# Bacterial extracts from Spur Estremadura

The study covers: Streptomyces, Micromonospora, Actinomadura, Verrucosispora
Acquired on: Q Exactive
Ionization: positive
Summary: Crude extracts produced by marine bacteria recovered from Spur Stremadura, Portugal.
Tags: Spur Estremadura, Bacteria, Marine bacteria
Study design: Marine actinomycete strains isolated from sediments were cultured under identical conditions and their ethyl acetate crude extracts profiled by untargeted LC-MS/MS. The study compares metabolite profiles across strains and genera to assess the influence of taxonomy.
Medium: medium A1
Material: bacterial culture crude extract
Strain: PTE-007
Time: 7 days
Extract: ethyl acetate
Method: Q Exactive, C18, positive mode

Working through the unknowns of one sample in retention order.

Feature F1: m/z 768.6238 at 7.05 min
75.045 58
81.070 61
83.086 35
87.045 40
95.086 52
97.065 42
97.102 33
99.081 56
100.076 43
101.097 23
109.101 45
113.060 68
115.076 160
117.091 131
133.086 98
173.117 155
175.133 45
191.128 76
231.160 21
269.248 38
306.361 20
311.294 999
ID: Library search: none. No confident formula. Small ions: 95.086 C7H11+, 81.070 C6H9+, 75.045 C3H7O2+.

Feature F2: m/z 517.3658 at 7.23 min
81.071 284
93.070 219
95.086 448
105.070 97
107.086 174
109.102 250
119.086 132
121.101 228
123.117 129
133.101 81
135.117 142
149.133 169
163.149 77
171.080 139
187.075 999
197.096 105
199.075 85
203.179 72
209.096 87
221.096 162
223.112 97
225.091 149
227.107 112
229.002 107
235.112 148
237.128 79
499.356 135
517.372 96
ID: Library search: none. Tentative formulas, best first: C35H49O3+, score 0.52; C30H49N2O5+, score 0.42. Under C35H49O3+: assigned ions: 499.356 C35H47O2+, 237.128 C17H17O+, 235.112 C17H15O+, 227.107 C15H15O2+, 225.091 C15H13O2+, 223.112 C16H15O+, 221.096 C16H13O+, 209.096 C15H13O+, 203.179 C15H23+, 199.075 C13H11O2+, 197.096 C14H13O+, 187.075 C12H11O2+, 171.080 C12H11O+, 163.149 C12H19+, 149.133 C11H17+, 135.117 C10H15+, 133.101 C10H13+, 123.117 C9H15+, 121.101 C9H13+, 119.086 C9H11+, 109.102 C8H13+, 107.086 C8H11+, 105.070 C8H9+, 95.086 C7H11+, 93.070 C7H9+, 81.071 C6H9+. Losses from the precursor: H2O to 499.356.

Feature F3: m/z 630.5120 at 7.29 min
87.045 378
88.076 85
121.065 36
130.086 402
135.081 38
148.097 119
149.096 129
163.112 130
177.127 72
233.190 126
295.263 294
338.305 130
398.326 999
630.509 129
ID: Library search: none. Tentative formulas, best first: C39H68NO5+, score 0.42. Small ions: 148.097 C6H14NO3+, 88.076 C4H10NO+, 87.045 C4H7O2+.

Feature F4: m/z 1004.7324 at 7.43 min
81.070 40 C6H9+
83.086 32
95.086 38
107.086 39
109.102 69 C8H13+
111.117 57 C8H15+
123.117 68 C9H15+
125.133 72 C9H17+
131.085 59 C10H11+
133.101 104 C10H13+
135.117 343 C10H15+
147.116 58 C11H15+
149.132 75 C11H17+
159.117 38
161.133 32
163.148 56 C12H19+
173.132 994 C13H17+
175.148 94 C13H19+
177.164 278 C13H21+
185.133 81 C14H17+
189.164 97 C14H21+
203.179 47 C15H23+
255.210 166 C19H27+
257.226 293 C19H29+
259.242 999 C19H31+
401.269 101 C25H37O4+
683.466 85 C45H63O5+
687.495 67 C45H67O5+
ID: Best ion formula, uncertain: C65H98NO7+. Estimated probability 0.54.

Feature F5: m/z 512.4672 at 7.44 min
83.086 110 C6H11+
83.993 55
85.101 54 C6H13+
89.060 89
95.086 266 C7H11+
97.065 77 C6H9O+
97.102 145 C7H13+
107.086 105 C8H11+
109.102 202 C8H13+
111.080 60 C7H11O+
111.117 80 C8H15+
115.075 79 C6H11O2+
115.879 56
119.086 126 C9H11+
121.101 95 C9H13+
133.101 131 C10H13+
135.117 107 C10H15+
137.096 87 C9H13O+
147.117 116 C11H15+
149.132 131 C11H17+
149.192 56
151.148 93 C11H19+
175.148 872 C13H19+
193.159 999 C13H21O+
211.169 168 C13H23O2+
251.240 69 C17H31O+
392.174 59
ID: Best ion formula, uncertain: C31H62NO4+. Estimated probability 0.76.

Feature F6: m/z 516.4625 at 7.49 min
81.071 52 C6H9+
85.102 175 C6H13+
87.045 108 C4H7O2+
95.086 84 C7H11+
110.842 54
115.075 54 C6H11O2+
127.112 57 C8H15O+
133.086 126
165.051 63
173.116 65 C9H17O3+
191.106 72 C12H15O2+
191.128 61 C9H19O4+
199.169 999 C12H23O2+
255.232 128 C16H31O2+
269.247 251 C17H33O2+
283.263 823 C18H35O2+
327.252 60
355.285 122
407.673 70
455.349 135
ID: Best ion formula, uncertain: C30H62NO5+.

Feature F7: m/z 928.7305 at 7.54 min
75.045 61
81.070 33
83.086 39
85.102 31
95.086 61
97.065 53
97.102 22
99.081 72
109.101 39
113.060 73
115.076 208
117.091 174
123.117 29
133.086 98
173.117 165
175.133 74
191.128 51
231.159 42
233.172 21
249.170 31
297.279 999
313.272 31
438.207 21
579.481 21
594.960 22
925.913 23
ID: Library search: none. No confident formula. Small ions: 95.086 C7H11+, 75.045 C3H7O2+.

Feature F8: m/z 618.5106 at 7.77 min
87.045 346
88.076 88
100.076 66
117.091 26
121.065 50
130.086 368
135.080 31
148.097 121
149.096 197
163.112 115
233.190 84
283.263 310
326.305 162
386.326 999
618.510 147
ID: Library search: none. Tentative formulas, best first: C38H68NO5+, score 0.72. Under C38H68NO5+: assigned ions: 386.326 C22H44NO4+, 326.305 C20H40NO2+, 283.263 C18H35O2+, 233.190 C16H25O+, 163.112 C11H15O+, 149.096 C10H13O+, 121.065 C8H9O+, 87.045 C4H7O2+.

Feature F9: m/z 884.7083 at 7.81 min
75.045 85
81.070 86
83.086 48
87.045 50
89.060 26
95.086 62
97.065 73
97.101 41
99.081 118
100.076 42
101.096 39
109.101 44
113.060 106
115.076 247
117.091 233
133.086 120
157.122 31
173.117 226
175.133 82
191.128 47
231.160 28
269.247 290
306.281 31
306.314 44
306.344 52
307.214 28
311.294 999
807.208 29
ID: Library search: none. No confident formula. Small ions: 95.086 C7H11+, 81.070 C6H9+, 75.045 C3H7O2+.

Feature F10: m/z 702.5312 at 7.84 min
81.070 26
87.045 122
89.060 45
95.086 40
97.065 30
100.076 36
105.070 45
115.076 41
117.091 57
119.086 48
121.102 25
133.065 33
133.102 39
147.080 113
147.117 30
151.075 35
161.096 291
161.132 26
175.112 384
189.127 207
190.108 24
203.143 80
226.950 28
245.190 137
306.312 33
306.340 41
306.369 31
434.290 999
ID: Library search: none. Tentative formulas, best first: C42H72NO7+, score 0.44. Small ions: 87.045 C4H7O2+.

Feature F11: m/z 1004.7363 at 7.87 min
81.070 53 C6H9+
95.086 38
105.070 35
109.102 71 C8H13+
111.117 68 C8H15+
123.117 56 C9H15+
125.133 73 C9H17+
131.085 67 C10H11+
133.101 116 C10H13+
135.117 375 C10H15+
149.133 70 C11H17+
159.117 35
161.132 34
163.148 65 C12H19+
173.132 999 C13H17+
175.148 84 C13H19+
177.164 246 C13H21+
185.132 101 C14H17+
187.148 35
189.164 104 C14H21+
203.179 39
255.210 166 C19H27+
257.226 293 C19H29+
259.242 923 C19H31+
306.316 34
401.270 120 C25H37O4+
683.469 72 C45H63O5+
687.490 50
ID: Best ion formula, uncertain: C65H98NO7+. Estimated probability 0.54.

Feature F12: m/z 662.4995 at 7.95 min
87.045 58 C4H7O2+
89.060 22
100.076 29
105.070 29
115.076 23
117.091 48 C6H13O2+
119.086 30
133.101 30
147.080 112 C10H11O+
147.117 25
151.076 39
157.101 24
161.096 260 C11H13O+
161.133 21
175.112 320 C12H15O+
177.127 26
188.093 21
189.127 243 C13H17O+
203.143 51 C14H19O+
227.179 24
245.190 147 C17H25O+
247.205 41 C17H27O+
374.269 20
434.290 999 C25H40NO5+
ID: Best ion formula, uncertain: C39H68NO7+. Estimated probability 0.52.

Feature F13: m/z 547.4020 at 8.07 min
80.948 23
113.133 103 C8H17+
193.013 843 C9H5O5+
211.025 23
305.138 999 C17H21O5+
306.310 25
323.147 36
346.165 49
358.254 41
ID: Likely formula C33H54O6 ([M+H]+, ion C33H55O6+). Estimated probability 0.99.
Possible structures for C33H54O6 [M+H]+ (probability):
- 0.30 Tris(2-ethylhexyl)trimellitate, CCCCC(CC)COC(=O)c1ccc(C(=O)OCC(CC)CCCC)c(C(=O)OCC(CC)CCCC)c1
- 0.15 trioctyl benzene-1,2,4-tricarboxylate, CCCCCCCCOC(=O)c1ccc(C(=O)OCCCCCCCC)c(C(=O)OCCCCCCCC)c1
- 0.14 tris(6-methylheptyl) benzene-1,2,4-tricarboxylate, CC(C)CCCCCOC(=O)c1ccc(C(=O)OCCCCCC(C)C)c(C(=O)OCCCCCC(C)C)c1
- 0.41 other

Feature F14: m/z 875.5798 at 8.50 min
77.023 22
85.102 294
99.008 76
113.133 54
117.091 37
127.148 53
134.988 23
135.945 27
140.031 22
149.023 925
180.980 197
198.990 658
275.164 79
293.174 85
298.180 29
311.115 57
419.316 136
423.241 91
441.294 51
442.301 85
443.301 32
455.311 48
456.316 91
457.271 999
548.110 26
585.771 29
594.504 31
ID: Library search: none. No confident formula. Small ions: 127.148 C9H19+, 113.133 C8H17+, 99.008 C4H3O3+, 85.102 C6H13+.

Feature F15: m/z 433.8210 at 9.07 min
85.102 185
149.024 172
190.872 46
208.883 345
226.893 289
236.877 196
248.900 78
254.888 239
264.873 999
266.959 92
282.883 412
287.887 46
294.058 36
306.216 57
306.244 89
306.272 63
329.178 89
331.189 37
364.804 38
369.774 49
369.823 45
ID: Likely inorganic or metal-containing ion. Estimated probability 0.80.

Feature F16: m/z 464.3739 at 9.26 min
85.102 362 C6H13+
149.023 999 C8H5O3+
224.990 53
264.873 80
306.258 74
306.299 125
306.330 163
306.358 71
378.278 58
400.792 56
415.693 52
ID: Likely formula C28H46O4 ([M+NH4]+, ion C28H50NO4+). Class: Benzene and substituted derivatives. Estimated probability 0.70.
Possible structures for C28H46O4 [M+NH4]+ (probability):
- 0.29 Didecyl phthalate, CCCCCCCCCCOC(=O)c1ccccc1C(=O)OCCCCCCCCCC
- 0.03 2-(15-methyl-6-propylhexadecan-7-yl)oxycarbonylbenzoic acid, CCCCCC(CCC)C(CCCCCCCC(C)C)OC(=O)c1ccccc1C(=O)O
- 0.68 other
